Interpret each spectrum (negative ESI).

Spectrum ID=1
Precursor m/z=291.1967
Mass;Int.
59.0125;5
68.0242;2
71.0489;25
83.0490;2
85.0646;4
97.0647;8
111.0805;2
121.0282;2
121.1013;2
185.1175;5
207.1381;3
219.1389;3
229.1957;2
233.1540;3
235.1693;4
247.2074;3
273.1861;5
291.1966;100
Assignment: Mass differences fit H2O to 273.1861, CO2 to 247.2074. No formula scored well. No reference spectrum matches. CE 27.5.

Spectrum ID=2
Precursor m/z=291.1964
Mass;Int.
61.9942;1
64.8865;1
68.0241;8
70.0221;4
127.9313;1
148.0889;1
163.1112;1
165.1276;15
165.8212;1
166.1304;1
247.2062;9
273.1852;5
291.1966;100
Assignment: Ion formula probably C18H27O3-. The call may need more than this one scan. CE 27.5.

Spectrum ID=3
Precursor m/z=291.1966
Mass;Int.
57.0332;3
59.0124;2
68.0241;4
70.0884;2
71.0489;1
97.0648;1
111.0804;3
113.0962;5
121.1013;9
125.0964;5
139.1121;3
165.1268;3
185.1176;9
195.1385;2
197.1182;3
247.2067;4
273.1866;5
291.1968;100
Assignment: Ion formula probably C18H27O3-. The call may need more than this one scan. CE 27.5.

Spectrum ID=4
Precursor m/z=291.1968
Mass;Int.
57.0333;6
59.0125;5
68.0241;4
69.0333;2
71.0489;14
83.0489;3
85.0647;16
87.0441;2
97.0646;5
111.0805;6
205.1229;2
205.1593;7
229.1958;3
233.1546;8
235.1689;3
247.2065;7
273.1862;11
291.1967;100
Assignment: Composition C18H27O3-; not identified further. CE 27.5.

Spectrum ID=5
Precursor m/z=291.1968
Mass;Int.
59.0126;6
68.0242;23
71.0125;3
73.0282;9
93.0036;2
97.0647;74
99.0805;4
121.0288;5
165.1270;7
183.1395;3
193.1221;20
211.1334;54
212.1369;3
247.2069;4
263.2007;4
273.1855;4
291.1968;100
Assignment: Ion formula probably C18H27O3-. The call may need more than this one scan. CE 27.5.

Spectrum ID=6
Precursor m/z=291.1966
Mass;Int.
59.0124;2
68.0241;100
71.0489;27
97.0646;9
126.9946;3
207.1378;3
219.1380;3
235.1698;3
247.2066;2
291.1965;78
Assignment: Composition C18H27O3-; not identified further. CE 27.5.

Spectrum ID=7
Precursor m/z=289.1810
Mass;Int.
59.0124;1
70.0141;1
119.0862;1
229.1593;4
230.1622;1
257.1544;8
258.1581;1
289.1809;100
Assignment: Composition C18H25O3-; not identified further. CE 27.5.

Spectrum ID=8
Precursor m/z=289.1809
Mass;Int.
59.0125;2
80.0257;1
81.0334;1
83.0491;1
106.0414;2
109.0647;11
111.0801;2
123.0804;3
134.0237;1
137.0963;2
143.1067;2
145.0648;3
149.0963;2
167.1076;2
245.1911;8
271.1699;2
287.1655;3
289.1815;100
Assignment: Mass differences fit CO2 to 245.1911. Low-mass fragments fit 80.0257 C3H2N3-. No formula scored well. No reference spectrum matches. CE 27.5.

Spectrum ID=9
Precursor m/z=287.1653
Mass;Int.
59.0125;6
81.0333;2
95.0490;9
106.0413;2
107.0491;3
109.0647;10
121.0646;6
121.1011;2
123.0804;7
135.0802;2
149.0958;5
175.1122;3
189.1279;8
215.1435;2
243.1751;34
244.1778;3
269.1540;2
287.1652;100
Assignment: Mass differences fit CO2 to 243.1751. No formula scored well. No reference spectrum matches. CE 27.5.

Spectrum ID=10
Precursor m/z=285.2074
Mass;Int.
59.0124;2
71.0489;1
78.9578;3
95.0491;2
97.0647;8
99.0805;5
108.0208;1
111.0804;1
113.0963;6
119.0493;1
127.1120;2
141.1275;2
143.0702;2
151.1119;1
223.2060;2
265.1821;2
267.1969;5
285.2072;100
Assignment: Composition C16H29O4-; not identified further. CE 27.5.

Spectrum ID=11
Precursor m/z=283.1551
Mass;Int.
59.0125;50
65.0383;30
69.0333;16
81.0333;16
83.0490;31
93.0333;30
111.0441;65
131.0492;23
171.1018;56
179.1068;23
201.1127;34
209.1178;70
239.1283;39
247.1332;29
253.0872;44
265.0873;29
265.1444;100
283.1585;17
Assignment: Mass differences fit H2O to 265.1444. No formula scored well. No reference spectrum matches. CE 27.5.

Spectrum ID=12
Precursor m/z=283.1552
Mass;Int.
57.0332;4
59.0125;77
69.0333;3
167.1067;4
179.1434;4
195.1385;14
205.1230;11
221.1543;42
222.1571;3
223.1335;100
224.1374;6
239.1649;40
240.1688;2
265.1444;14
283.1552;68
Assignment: Mass differences fit H2O to 265.1444, CO2 to 239.1649. No formula scored well. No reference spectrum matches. CE 27.5.

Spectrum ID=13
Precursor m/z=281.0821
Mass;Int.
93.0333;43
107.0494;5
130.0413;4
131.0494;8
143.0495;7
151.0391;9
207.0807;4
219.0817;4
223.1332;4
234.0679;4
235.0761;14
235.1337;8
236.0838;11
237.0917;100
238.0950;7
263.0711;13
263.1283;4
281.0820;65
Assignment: Composition C17H13O4-; not identified further. CE 27.5.

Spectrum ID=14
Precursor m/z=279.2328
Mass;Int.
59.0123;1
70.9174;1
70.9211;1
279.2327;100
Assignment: Ion formula probably C18H31O2-. CE 27.5.

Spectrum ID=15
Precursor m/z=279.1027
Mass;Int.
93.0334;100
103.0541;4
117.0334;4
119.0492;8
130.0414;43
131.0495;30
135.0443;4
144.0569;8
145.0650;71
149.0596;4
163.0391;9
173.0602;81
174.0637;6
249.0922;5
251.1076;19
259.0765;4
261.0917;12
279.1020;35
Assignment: Composition C18H15O3-; not identified further. CE 27.5.

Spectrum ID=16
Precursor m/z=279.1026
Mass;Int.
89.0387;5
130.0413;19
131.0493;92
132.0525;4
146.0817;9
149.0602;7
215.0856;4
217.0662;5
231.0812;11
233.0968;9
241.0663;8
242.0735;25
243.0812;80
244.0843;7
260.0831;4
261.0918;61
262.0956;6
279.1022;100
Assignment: Composition C18H15O3-; not identified further. CE 27.5.

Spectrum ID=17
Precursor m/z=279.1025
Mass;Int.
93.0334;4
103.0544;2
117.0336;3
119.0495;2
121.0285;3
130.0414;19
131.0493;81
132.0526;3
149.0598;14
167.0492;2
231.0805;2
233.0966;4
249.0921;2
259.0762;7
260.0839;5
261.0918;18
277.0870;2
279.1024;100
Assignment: Composition C18H15O3-; not identified further. CE 27.5.

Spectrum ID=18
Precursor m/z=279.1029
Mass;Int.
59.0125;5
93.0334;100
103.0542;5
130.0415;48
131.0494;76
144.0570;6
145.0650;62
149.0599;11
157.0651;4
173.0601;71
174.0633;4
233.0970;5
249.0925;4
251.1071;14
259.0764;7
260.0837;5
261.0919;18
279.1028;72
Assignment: Composition C18H15O3-; not identified further. CE 27.5.

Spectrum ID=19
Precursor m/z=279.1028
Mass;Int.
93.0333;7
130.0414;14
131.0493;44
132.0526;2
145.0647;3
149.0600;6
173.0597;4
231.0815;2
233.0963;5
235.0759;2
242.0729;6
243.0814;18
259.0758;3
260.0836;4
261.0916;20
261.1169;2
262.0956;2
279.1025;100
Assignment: Composition C18H15O3-; not identified further. CE 27.5.

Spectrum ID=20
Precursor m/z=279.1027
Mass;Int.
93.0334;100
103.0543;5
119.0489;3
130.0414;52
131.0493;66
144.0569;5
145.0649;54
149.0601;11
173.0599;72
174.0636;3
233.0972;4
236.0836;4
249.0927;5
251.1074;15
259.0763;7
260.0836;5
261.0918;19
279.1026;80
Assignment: Composition C18H15O3-; not identified further. CE 27.5.

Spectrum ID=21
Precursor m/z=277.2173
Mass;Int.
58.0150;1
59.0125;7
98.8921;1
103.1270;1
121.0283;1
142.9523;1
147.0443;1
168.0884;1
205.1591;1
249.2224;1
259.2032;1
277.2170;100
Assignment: Composition C18H29O2-; not identified further. CE 27.5.

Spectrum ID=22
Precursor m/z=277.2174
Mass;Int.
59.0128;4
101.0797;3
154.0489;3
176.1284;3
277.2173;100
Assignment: Composition C18H29O2-; not identified further. CE 27.5.

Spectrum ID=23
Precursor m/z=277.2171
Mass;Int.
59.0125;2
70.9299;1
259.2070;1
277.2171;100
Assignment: Composition C18H29O2-; not identified further. CE 27.5.

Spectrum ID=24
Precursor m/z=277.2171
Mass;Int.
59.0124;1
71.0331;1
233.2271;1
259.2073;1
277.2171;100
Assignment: Composition C18H29O2-; not identified further. CE 27.5.

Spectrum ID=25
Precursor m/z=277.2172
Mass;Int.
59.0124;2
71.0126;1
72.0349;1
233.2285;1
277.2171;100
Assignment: Composition C18H29O2-; not identified further. CE 27.5.

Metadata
Source given for the study: Cucurbita moschata
Instrument: Q Exactive
Project: Reference metabolome of Cucurbita moschata, several tissues, redundant spectra removed
